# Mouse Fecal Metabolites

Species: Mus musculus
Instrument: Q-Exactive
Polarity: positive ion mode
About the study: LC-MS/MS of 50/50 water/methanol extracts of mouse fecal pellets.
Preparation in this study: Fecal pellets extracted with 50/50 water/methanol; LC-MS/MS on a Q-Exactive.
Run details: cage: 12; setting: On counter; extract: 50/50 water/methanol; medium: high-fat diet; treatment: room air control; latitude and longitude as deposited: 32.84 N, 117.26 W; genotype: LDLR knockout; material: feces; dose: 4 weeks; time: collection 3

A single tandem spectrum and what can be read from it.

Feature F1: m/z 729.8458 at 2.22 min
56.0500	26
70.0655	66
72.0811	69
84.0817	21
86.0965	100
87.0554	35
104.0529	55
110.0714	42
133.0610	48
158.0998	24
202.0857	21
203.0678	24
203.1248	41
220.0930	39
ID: Fragments with one fitting formula: 87.0554 C3H7N2O+, 86.0965 C5H12N+, 84.0817 C5H10N+, 72.0811 C4H10N+, 70.0655 C4H8N+, 56.0500 C3H6N+. Possible markers: 86.0965 (leucine or isoleucine immonium), 84.0817 (lysine or pipecolate immonium), 70.0655 (proline immonium).
